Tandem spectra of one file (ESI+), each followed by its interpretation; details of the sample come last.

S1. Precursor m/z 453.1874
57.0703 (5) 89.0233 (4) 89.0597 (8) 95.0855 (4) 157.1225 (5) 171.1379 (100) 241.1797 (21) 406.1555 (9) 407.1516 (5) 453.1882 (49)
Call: C24H30NaO7+; most likely C24H30O7 as [M+Na]+. No structure assigned. This ion alone may not settle the call. Confidence 0.73. It comes off at 5.2 min.
Peak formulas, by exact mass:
- 57.0703 = C4H9+
- 89.0233 = C3H5O3+
- 95.0855 = C7H11+
- 157.1225 = C9H17O2+
- 171.1379 = C10H19O2+
- 241.1797 = C14H25O3+
- 453.1882 = C24H30NaO7+ (precursor)

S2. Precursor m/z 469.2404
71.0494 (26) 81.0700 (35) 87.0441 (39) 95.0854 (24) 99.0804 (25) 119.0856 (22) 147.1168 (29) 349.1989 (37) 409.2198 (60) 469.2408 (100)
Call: Best ion formula, uncertain: C22H38NaO9+. This ion alone may not settle the call. Confidence 0.70. It comes off at 5.0 min.
Peak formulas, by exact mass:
- 71.0494 = C4H7O+
- 81.0700 = C6H9+
- 87.0441 = C4H7O2+
- 95.0854 = C7H11+
- 99.0804 = C6H11O+
- 119.0856 = C9H11+
- 147.1168 = C11H15+
- 349.1989 = C18H30NaO5+
- 409.2198 = C20H34NaO7+
- 469.2408 = C22H38NaO9+ (precursor)

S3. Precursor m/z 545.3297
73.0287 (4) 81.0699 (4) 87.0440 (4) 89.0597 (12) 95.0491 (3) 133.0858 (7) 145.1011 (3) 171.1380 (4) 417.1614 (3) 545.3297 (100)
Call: Best ion formula, uncertain: C26H50NaO10+. This ion alone may not settle the call. Confidence 0.67. It comes off at 5.1 min.
Peak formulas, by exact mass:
- 73.0287 = C3H5O2+
- 81.0699 = C6H9+
- 87.0440 = C4H7O2+
- 89.0597 = C4H9O2+
- 95.0491 = C6H7O+
- 145.1011 = C11H13+
- 171.1380 = C10H19O2+
- 545.3297 = C26H50NaO10+ (precursor)

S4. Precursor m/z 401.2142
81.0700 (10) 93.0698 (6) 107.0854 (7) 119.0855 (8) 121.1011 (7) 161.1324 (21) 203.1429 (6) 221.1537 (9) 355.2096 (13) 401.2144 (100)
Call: Best ion formula, uncertain: C18H34NaO8+. This scan alone may not settle the call. Confidence 0.85. It comes off at 5.0 min.
Peak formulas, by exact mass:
- 81.0700 = C6H9+
- 93.0698 = C7H9+
- 107.0854 = C8H11+
- 119.0855 = C9H11+
- 121.1011 = C9H13+
- 161.1324 = C12H17+
- 203.1429 = C14H19O+
- 355.2096 = C17H32NaO6+
- 401.2144 = C18H34NaO8+ (precursor)

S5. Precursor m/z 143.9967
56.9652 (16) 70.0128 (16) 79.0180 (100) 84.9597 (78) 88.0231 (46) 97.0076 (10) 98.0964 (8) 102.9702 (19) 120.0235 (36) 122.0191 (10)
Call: Small ions: 79.0180 C5H3O+. No confident formula. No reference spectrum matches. It comes off at 5.0 min.

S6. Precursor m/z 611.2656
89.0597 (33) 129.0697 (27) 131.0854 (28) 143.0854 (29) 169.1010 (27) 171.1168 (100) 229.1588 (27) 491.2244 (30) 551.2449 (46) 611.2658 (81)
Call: Best ion formula, uncertain: C28H44NaO13+. Confidence 0.59. It comes off at 5.0 min.
Peak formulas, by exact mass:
- 89.0597 = C4H9O2+
- 129.0697 = C10H9+
- 131.0854 = C10H11+
- 143.0854 = C11H11+
- 169.1010 = C13H13+
- 171.1168 = C13H15+
- 229.1588 = C16H21O+
- 491.2244 = C24H36NaO9+
- 551.2449 = C26H40NaO11+
- 611.2658 = C28H44NaO13+ (precursor)

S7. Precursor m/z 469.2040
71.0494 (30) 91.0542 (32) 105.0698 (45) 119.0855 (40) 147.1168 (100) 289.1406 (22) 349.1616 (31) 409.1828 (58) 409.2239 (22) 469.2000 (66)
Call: Neutral losses: C2H4O2 to 409.1828, C6H12O6 to 289.1406. Small ions: 147.1168 C11H15+, 119.0855 C9H11+, 105.0698 C8H9+, 91.0542 C7H7+, 71.0494 C4H7O+. Possible markers: 91.0542 (benzyl or tropylium). Formula candidates: C21H34NaO10+ (score 0.21, explains 87%). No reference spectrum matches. It comes off at 5.0 min.

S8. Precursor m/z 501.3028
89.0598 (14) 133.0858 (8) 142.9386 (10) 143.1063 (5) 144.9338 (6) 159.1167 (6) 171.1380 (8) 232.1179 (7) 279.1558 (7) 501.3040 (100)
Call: Small ions: 171.1380 C10H19O2+, 159.1167 C12H15+, 89.0598 C4H9O2+. Possible markers: 89.0598 (polyethylene glycol unit). No confident formula. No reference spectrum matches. It comes off at 5.0 min.

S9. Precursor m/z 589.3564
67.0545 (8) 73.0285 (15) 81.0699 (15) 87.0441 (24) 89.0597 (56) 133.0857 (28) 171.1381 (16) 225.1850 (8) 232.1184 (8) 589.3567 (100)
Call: Small ions: 171.1381 C10H19O2+, 89.0597 C4H9O2+, 87.0441 C4H7O2+, 81.0699 C6H9+, 73.0285 C3H5O2+, 67.0545 C5H7+. Possible markers: 89.0597 (polyethylene glycol unit). No confident formula. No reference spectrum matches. It comes off at 5.0 min.

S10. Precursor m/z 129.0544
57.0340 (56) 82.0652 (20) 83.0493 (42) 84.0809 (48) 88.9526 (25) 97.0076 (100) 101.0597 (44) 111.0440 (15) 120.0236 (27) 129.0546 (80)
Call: Neutral losses: H2O to 111.0440, CO to 101.0597, CH2O2 to 83.0493. Small ions: 111.0440 C6H7O2+, 101.0597 C5H9O2+, 83.0493 C5H7O+, 57.0340 C3H5O+. No confident formula. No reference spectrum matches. It comes off at 4.9 min.

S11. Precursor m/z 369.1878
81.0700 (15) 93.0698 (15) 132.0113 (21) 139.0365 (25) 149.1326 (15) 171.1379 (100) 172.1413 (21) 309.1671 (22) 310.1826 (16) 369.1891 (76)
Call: Best ion formula, uncertain: C17H30NaO7+. This scan alone may not settle the call. Confidence 0.72. It comes off at 5.1 min.
Peak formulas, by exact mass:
- 81.0700 = C6H9+
- 93.0698 = C7H9+
- 139.0365 = C5H8NaO3+
- 149.1326 = C11H17+
- 171.1379 = C10H19O2+
- 309.1671 = C15H26NaO5+
- 369.1891 = C17H30NaO7+ (precursor)

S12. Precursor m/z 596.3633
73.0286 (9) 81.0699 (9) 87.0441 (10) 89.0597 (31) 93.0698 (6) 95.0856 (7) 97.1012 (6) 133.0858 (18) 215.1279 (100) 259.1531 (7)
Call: C28H54NO12+; most likely C28H50O12 as [M+NH4]+. No structure assigned. Confidence 0.77. It comes off at 5.1 min.
Candidates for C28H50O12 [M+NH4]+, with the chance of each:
- O=C(O)CCCCCCCC(=O)OCCOCCOCCOCCOCCOC(=O)CCCCCCCC(=O)O (in silico), p=0.10
- other, p=0.90
Peak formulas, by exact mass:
- 73.0286 = C3H5O2+
- 81.0699 = C6H9+
- 87.0441 = C4H7O2+
- 89.0597 = C4H9O2+
- 93.0698 = C7H9+
- 95.0856 = C7H11+
- 97.1012 = C7H13+
- 215.1279 = C11H19O4+
- 259.1531 = C13H23O5+

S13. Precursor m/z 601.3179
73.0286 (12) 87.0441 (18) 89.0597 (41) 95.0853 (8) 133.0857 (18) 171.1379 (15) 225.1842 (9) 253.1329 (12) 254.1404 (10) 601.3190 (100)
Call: C28H50NaO12+; most likely C28H50O12 as [M+Na]+. No structure assigned. This ion alone may not settle the call. Confidence 0.72. It comes off at 5.1 min.
Peak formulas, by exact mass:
- 73.0286 = C3H5O2+
- 87.0441 = C4H7O2+
- 89.0597 = C4H9O2+
- 95.0853 = C7H11+
- 171.1379 = C10H19O2+
- 225.1842 = C14H25O2+
- 601.3190 = C28H50NaO12+ (precursor)

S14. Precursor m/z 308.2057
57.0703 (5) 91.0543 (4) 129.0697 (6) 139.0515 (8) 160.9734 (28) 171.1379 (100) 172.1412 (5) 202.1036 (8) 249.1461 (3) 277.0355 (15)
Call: C14H30NO6+; most likely C14H26O6 as [M+NH4]+. No structure assigned. Confidence 0.90. It comes off at 5.1 min.
Candidates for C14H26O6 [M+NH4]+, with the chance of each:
- 2-[2-(2-octanoyloxyethoxy)ethoxy]acetic acid, CCCCCCCC(=O)OCCOCCOCC(=O)O, p=0.49
- other, p=0.51
Peak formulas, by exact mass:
- 57.0703 = C4H9+
- 91.0543 = C7H7+
- 129.0697 = C10H9+
- 171.1379 = C10H19O2+

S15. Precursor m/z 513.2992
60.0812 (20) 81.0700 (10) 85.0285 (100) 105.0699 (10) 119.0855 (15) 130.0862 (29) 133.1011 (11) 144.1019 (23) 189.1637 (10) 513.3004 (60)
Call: Formula candidates: C26H45N2O6S+ (score 0.54, explains 100%). Assuming C26H45N2O6S+: assigned ions: 189.1637 C14H21+, 144.1019 C7H14NO2+, 130.0862 C6H12NO2+, 119.0855 C9H11+, 105.0699 C8H9+, 85.0285 C4H5O2+, 81.0700 C6H9+, 60.0812 C3H10N+. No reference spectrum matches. It comes off at 5.0 min.

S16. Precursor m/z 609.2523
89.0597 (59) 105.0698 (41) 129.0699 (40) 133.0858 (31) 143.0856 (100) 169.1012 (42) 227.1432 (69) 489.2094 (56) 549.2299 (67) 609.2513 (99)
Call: C28H42NaO13+; most likely C28H42O13 as [M+Na]+. No structure assigned. Confidence 0.83. It comes off at 4.9 min.
Peak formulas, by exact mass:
- 89.0597 = C4H9O2+
- 105.0698 = C8H9+
- 129.0699 = C10H9+
- 143.0856 = C11H11+
- 169.1012 = C13H13+
- 227.1432 = C16H19O+
- 549.2299 = C26H38NaO11+
- 609.2513 = C28H42NaO13+ (precursor)

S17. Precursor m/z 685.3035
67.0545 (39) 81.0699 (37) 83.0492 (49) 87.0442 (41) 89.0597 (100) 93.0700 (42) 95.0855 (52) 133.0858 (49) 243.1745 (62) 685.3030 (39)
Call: Small ions: 95.0855 C7H11+, 93.0700 C7H9+, 89.0597 C4H9O2+, 87.0442 C4H7O2+, 83.0492 C5H7O+, 81.0699 C6H9+, 67.0545 C5H7+. Possible markers: 89.0597 (polyethylene glycol unit). Formula candidates: C28H49N2O17+ (score 0.23, explains 100%); C33H49O15+ (score 0.18, explains 100%). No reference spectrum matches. It comes off at 5.1 min.

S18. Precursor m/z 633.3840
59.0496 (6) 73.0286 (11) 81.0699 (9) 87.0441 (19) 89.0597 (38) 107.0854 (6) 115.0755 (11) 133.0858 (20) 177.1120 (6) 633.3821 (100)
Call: Best ion formula, uncertain: C30H58NaO12+. This ion alone may not settle the call. Confidence 0.51. It comes off at 5.1 min.
Peak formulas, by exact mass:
- 59.0496 = C3H7O+
- 73.0286 = C3H5O2+
- 81.0699 = C6H9+
- 87.0441 = C4H7O2+
- 89.0597 = C4H9O2+
- 107.0854 = C8H11+
- 115.0755 = C6H11O2+
- 177.1120 = C8H17O4+
- 633.3821 = C30H58NaO12+ (precursor)

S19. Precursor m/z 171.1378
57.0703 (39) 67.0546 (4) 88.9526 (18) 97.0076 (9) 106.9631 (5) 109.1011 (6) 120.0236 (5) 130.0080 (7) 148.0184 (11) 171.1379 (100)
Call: [M+H-H2O]+ of C10H20O3; a weak lead is 2-hydroxyethyl octanoate, CCCCCCCC(=O)OCCO or something close to it. It comes off at 5.0 min.

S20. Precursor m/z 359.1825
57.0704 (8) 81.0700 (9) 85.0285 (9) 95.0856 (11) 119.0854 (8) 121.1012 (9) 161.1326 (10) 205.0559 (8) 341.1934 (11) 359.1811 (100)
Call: Small ions: 161.1326 C12H17+, 121.1012 C9H13+, 119.0854 C9H11+, 95.0856 C7H11+, 85.0285 C4H5O2+, 81.0700 C6H9+, 57.0704 C4H9+. No confident formula. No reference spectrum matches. It comes off at 5.1 min.

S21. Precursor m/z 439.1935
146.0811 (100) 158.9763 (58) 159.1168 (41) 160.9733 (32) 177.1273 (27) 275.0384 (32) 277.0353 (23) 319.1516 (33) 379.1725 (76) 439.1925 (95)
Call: C20H32NaO9+; most likely C20H32O9 as [M+Na]+. No structure assigned. Confidence 0.99. It comes off at 5.0 min.
Peak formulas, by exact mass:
- 158.9763 = CH3O9+
- 159.1168 = C12H15+
- 177.1273 = C12H17O+
- 319.1516 = C16H24NaO5+
- 379.1725 = C18H28NaO7+
- 439.1925 = C20H32NaO9+ (precursor)

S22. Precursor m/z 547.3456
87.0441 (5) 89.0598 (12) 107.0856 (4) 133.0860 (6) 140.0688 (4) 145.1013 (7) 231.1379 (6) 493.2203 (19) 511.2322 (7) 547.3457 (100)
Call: C26H52NaO10+; most likely C26H52O10 as [M+Na]+. No structure assigned. This ion alone may not settle the call. Confidence 0.79. It comes off at 4.9 min.
Peak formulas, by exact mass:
- 87.0441 = C4H7O2+
- 89.0598 = C4H9O2+
- 107.0856 = C8H11+
- 145.1013 = C11H13+
- 231.1379 = C15H19O2+
- 547.3457 = C26H52NaO10+ (precursor)

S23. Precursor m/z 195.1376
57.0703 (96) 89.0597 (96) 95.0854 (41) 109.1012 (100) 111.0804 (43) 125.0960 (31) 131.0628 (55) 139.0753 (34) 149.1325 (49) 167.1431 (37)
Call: C12H19O2+; most likely C12H18O2 as [M+H]+. No structure assigned. Confidence 0.87. It comes off at 5.1 min.
Peak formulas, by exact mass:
- 57.0703 = C4H9+
- 95.0854 = C7H11+
- 109.1012 = C8H13+
- 111.0804 = C7H11O+
- 125.0960 = C8H13O+
- 139.0753 = C8H11O2+
- 149.1325 = C11H17+
- 167.1431 = C11H19O+

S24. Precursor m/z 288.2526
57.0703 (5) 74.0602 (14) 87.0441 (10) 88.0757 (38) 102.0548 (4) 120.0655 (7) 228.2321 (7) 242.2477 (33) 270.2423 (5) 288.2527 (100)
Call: C16H34NO3+; most likely C16H33NO3 as [M+H]+. No structure assigned. Likely class: Carboxylic acids and derivatives. Confidence 0.96. It comes off at 5.1 min.
Candidates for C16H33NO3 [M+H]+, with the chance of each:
- 2-[dodecyl(2-hydroxyethyl)amino]acetic acid, CCCCCCCCCCCCN(CCO)CC(=O)O, p=0.25
- other, p=0.75
Peak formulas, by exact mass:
- 57.0703 = C4H9+
- 74.0602 = C3H8NO+
- 87.0441 = C4H7O2+
- 88.0757 = C4H10NO+
- 102.0548 = C4H8NO2+
- 120.0655 = C4H10NO3+
- 228.2321 = C14H30NO+
- 242.2477 = C15H32NO+
- 270.2423 = C16H32NO2+
- 288.2527 = C16H34NO3+ (precursor)

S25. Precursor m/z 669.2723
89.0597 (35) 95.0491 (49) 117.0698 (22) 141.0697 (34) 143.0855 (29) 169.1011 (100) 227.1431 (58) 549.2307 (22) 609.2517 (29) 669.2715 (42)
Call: C30H46NaO15+; most likely C30H46O15 as [M+Na]+. No structure assigned. This ion alone may not settle the call. Confidence 0.75. It comes off at 5.0 min.
Peak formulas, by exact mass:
- 89.0597 = C4H9O2+
- 95.0491 = C6H7O+
- 117.0698 = C9H9+
- 141.0697 = C11H9+
- 143.0855 = C11H11+
- 169.1011 = C13H13+
- 227.1431 = C16H19O+
- 609.2517 = C28H42NaO13+
- 669.2715 = C30H46NaO15+ (precursor)

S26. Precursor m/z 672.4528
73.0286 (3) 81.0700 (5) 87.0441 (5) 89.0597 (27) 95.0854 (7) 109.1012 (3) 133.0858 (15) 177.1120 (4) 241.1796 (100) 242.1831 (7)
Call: C32H66NO13+; most likely C32H62O13 as [M+NH4]+. No structure assigned. Confidence 0.86. It comes off at 5.1 min.
Peak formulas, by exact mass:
- 81.0700 = C6H9+
- 87.0441 = C4H7O2+
- 89.0597 = C4H9O2+
- 95.0854 = C7H11+
- 241.1796 = C14H25O3+

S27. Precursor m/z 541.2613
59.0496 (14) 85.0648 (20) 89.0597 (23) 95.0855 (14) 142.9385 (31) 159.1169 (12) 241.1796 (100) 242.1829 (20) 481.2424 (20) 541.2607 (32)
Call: Best ion formula, uncertain: C27H41O11+. This scan alone may not settle the call. Confidence 0.76. It comes off at 5.0 min.
Peak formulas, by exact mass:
- 59.0496 = C3H7O+
- 85.0648 = C5H9O+
- 89.0597 = C4H9O2+
- 95.0855 = C7H11+
- 159.1169 = C12H15+
- 241.1796 = C14H25O3+
- 481.2424 = C25H37O9+
- 541.2607 = C27H41O11+ (precursor)

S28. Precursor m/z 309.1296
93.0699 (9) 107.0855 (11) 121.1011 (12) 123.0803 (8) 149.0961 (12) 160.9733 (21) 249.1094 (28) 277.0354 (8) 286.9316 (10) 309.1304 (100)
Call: Best ion formula, uncertain: C14H22NaO6+. Confidence 0.72. It comes off at 5.1 min.
Peak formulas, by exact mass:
- 93.0699 = C7H9+
- 107.0855 = C8H11+
- 121.1011 = C9H13+
- 123.0803 = C8H11O+
- 149.0961 = C10H13O+
- 249.1094 = C12H18NaO4+
- 309.1304 = C14H22NaO6+ (precursor)

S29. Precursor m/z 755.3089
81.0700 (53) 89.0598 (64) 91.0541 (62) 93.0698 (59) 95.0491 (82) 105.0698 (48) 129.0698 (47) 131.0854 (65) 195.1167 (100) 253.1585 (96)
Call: Formula candidates: C31H51N2O19+ (score 0.73, explains 100%); C36H51O17+ (score 0.21, explains 100%). Assuming C31H51N2O19+: peaks explained: 253.1585 C18H21O+, 195.1167 C15H15+, 131.0854 C10H11+, 129.0698 C10H9+, 105.0698 C8H9+, 95.0491 C6H7O+, 93.0698 C7H9+, 91.0541 C7H7+, 89.0598 C4H9O2+, 81.0700 C6H9+. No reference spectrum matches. It comes off at 5.2 min.

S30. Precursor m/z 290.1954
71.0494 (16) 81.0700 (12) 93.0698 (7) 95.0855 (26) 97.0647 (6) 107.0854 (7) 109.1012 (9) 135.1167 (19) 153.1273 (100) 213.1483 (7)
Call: C14H28NO5+; most likely C14H24O5 as [M+NH4]+. No structure assigned. Confidence 0.82. It comes off at 5.0 min.
Peak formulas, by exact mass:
- 71.0494 = C4H7O+
- 81.0700 = C6H9+
- 93.0698 = C7H9+
- 95.0855 = C7H11+
- 97.0647 = C6H9O+
- 107.0854 = C8H11+
- 109.1012 = C8H13+
- 135.1167 = C10H15+
- 153.1273 = C10H17O+
- 213.1483 = C12H21O3+

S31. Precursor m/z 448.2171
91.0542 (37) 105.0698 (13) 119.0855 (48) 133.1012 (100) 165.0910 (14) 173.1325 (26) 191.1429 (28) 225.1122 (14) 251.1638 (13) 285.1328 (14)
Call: C20H34NO10+; most likely C20H30O10 as [M+NH4]+. No structure assigned. Confidence 0.81. It comes off at 4.9 min.
Candidates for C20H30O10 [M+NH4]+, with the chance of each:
- CC(=O)OC(C)CC(CC(CC1CC(OC(C)=O)CC(=O)O1)OC(C)=O)OC(C)=O, p=0.29
- CC(=O)OCC1C(COC(C)=O)C(COC(C)=O)C(COC(C)=O)C1COC(C)=O, p=0.03
- other, p=0.68
Peak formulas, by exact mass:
- 91.0542 = C7H7+
- 105.0698 = C8H9+
- 119.0855 = C9H11+
- 165.0910 = C10H13O2+
- 173.1325 = C13H17+
- 191.1429 = C13H19O+
- 225.1122 = C12H17O4+
- 251.1638 = C15H23O3+
- 285.1328 = C14H21O6+

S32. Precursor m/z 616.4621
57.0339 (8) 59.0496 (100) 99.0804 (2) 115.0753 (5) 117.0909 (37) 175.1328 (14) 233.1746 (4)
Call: Likely PPG (10), CC(O)COC(C)COC(C)COC(C)COC(C)COC(C)COC(C)COC(C)COC(C)COC(C)CO (C30H62O11, [M+NH4]+). Likely class: Organooxygen compounds. Confidence 0.81. It comes off at 5.2 min.
Candidates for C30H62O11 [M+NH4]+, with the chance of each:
- PPG (10), CC(O)COC(C)COC(C)COC(C)COC(C)COC(C)COC(C)COC(C)COC(C)COC(C)CO, p=0.81
- CC(O)COC(C)COC(C)COC(C)COC(C)COCC(C)OCC(C)OCC(C)OCC(C)OCC(C)O, p=0.06
- other, p=0.13
Peak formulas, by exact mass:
- 57.0339 = C3H5O+
- 59.0496 = C3H7O+
- 115.0753 = C6H11O2+
- 117.0909 = C6H13O2+
- 175.1328 = C9H19O3+

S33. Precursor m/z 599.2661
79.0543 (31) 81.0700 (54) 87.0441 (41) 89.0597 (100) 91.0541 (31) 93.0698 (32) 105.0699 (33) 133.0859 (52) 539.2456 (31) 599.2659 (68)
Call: Best ion formula, uncertain: C27H44NaO13+. This ion alone may not settle the call. Confidence 0.53. It comes off at 5.0 min.
Peak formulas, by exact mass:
- 79.0543 = C6H7+
- 81.0700 = C6H9+
- 87.0441 = C4H7O2+
- 89.0597 = C4H9O2+
- 91.0541 = C7H7+
- 93.0698 = C7H9+
- 105.0699 = C8H9+
- 539.2456 = C25H40NaO11+
- 599.2659 = C27H44NaO13+ (precursor)

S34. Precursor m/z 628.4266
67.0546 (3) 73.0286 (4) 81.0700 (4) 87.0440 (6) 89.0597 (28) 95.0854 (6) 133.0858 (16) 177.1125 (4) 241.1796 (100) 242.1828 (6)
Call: C30H62NO12+; most likely C30H58O12 as [M+NH4]+. No structure assigned. Confidence 0.84. It comes off at 5.0 min.
Peak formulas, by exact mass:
- 81.0700 = C6H9+
- 87.0440 = C4H7O2+
- 89.0597 = C4H9O2+
- 95.0854 = C7H11+
- 177.1125 = C8H17O4+
- 241.1796 = C14H25O3+

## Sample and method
Species: Homo sapiens
Mass spectrometer: Q Exactive
Study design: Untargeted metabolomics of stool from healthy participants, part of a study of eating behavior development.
Extract: ethanol-water (9:1)
Material: stool
Clinical group: healthy
Method: C18 RP-UHPLC, Q Exactive, positive mode
Title: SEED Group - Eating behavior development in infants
Keywords: Metabolomics
